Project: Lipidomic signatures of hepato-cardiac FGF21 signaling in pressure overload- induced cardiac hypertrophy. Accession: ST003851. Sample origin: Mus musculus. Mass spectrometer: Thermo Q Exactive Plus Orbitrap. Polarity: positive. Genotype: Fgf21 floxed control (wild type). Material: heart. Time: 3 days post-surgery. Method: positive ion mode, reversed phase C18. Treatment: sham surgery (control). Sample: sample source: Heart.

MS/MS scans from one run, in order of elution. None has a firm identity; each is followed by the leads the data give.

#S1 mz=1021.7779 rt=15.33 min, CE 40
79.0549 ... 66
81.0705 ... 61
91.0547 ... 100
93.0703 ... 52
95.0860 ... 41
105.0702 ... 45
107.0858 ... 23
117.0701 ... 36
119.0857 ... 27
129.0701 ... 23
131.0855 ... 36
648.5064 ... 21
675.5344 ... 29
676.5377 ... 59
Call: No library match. No confident formula. Low-mass fragments fit 131.0855 C10H11+, 117.0701 C9H9+, 105.0702 C8H9+, 95.0860 C7H11+, 93.0703 C7H9+, 91.0547 C7H7+, 81.0705 C6H9+, 79.0549 C6H7+. Possible markers: 91.0547 (benzyl or tropylium). The spectrum may be mixed.

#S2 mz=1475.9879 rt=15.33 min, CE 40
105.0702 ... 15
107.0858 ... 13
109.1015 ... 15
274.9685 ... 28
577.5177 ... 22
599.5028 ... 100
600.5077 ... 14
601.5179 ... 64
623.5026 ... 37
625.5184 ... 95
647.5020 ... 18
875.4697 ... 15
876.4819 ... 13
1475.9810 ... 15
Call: Tentative composition C81H146NaO17P2+. This scan alone may not settle the call. Some main peaks are unassigned, so the spectrum may be mixed.

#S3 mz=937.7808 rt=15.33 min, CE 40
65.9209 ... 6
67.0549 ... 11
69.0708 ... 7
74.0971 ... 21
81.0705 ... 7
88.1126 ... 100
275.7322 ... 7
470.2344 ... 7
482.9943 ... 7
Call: Fragment formulas: 88.1126 C5H14N+, 74.0971 C4H12N+, 69.0708 C5H9+, 67.0549 C5H7+. Tentatively the lipid HexCer 49:4;O3 (C55H101NO9, [M+NH4]+). The spectrum may be mixed.

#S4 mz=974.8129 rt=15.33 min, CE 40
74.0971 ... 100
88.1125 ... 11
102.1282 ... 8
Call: Tentative composition C63H108NO6+.

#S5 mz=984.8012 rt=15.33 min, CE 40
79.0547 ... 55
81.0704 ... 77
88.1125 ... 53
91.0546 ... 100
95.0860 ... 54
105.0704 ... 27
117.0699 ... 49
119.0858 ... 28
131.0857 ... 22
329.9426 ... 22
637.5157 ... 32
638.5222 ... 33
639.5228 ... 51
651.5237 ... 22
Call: Fragments: 95.0860 C7H11+, 91.0546 C7H7+, 81.0704 C6H9+, 79.0547 C6H7+. Tentative composition C64H106NO6+.

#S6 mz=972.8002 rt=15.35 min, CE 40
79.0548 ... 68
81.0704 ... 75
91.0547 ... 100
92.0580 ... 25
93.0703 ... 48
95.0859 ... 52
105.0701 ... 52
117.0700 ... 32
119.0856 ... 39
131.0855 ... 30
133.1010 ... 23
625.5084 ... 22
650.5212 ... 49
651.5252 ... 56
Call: Fragment formulas: 105.0701 C8H9+, 91.0547 C7H7+, 81.0704 C6H9+, 79.0548 C6H7+. Tentative composition C63H106NO6+.

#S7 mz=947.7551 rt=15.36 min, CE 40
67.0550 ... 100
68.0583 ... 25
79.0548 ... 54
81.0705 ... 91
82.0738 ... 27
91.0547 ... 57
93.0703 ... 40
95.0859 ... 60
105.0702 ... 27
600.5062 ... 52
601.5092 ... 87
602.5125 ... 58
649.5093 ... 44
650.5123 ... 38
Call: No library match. No confident formula. Low-mass fragments fit 105.0702 C8H9+, 95.0859 C7H11+, 93.0703 C7H9+, 91.0547 C7H7+, 81.0705 C6H9+, 79.0548 C6H7+, 67.0550 C5H7+. Possible markers: 91.0547 (benzyl or tropylium). The spectrum may be mixed.

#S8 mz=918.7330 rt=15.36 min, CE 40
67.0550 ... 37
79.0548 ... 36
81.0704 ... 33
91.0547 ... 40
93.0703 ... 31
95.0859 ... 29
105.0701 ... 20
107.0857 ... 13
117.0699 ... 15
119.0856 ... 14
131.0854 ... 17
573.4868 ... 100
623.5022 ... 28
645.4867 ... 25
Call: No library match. No confident formula. Low-mass fragments fit 131.0854 C10H11+, 105.0701 C8H9+, 95.0859 C7H11+, 93.0703 C7H9+, 91.0547 C7H7+, 81.0704 C6H9+, 79.0548 C6H7+, 67.0550 C5H7+. Possible markers: 91.0547 (benzyl or tropylium). The spectrum may be mixed.

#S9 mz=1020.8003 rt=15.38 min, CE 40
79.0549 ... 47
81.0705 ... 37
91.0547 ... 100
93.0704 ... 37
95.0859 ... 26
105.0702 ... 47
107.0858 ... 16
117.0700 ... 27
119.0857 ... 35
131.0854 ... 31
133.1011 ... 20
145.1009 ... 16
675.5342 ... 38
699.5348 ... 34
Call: Fragment formulas: 675.5342 C45H71O4+, 105.0702 C8H9+, 91.0547 C7H7+, 79.0549 C6H7+. Tentative composition C67H106NO6+.

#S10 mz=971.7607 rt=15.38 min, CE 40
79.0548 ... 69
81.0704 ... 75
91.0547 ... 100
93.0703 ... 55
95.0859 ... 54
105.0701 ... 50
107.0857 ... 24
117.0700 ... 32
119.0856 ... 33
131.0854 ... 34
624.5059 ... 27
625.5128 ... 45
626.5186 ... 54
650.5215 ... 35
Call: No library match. No confident formula. Low-mass fragments fit 131.0854 C10H11+, 119.0856 C9H11+, 105.0701 C8H9+, 95.0859 C7H11+, 93.0703 C7H9+, 91.0547 C7H7+, 81.0704 C6H9+, 79.0548 C6H7+. Possible markers: 91.0547 (benzyl or tropylium). The spectrum may be mixed.

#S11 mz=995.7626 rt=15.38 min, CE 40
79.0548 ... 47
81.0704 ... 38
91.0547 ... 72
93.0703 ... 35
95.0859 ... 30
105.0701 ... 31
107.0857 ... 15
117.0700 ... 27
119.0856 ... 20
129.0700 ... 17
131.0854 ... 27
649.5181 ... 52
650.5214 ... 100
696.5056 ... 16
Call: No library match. No confident formula. Low-mass fragments fit 131.0854 C10H11+, 117.0700 C9H9+, 105.0701 C8H9+, 95.0859 C7H11+, 93.0703 C7H9+, 91.0547 C7H7+, 81.0704 C6H9+, 79.0548 C6H7+. Possible markers: 91.0547 (benzyl or tropylium). The spectrum may be mixed.

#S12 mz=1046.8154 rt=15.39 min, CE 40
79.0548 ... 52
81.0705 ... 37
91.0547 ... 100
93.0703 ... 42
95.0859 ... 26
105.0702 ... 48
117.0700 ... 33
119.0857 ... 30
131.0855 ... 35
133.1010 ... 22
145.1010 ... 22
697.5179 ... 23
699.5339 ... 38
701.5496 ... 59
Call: Tentative composition C67H109NNaO6+. This ion alone may not settle the call.

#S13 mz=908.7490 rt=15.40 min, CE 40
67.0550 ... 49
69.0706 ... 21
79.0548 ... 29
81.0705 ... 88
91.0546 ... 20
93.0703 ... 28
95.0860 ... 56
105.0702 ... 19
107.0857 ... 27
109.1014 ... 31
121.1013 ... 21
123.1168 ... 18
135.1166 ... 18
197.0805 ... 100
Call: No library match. No confident formula. Low-mass fragments fit 121.1013 C9H13+, 109.1014 C8H13+, 107.0857 C8H11+, 95.0860 C7H11+, 93.0703 C7H9+, 81.0705 C6H9+, 79.0548 C6H7+, 67.0550 C5H7+.

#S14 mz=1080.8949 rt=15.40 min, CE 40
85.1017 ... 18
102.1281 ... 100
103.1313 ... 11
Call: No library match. No confident formula. Low-mass fragments fit 102.1281 C6H16N+, 85.1017 C6H13+.

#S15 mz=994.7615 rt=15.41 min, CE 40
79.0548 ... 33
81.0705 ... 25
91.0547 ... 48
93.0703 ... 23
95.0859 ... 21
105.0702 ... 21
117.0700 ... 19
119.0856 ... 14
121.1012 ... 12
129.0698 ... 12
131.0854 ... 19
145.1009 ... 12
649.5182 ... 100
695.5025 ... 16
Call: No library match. No confident formula. Low-mass fragments fit 131.0854 C10H11+, 117.0700 C9H9+, 105.0702 C8H9+, 95.0859 C7H11+, 93.0703 C7H9+, 91.0547 C7H7+, 81.0705 C6H9+, 79.0548 C6H7+. Possible markers: 91.0547 (benzyl or tropylium). The spectrum may be mixed.
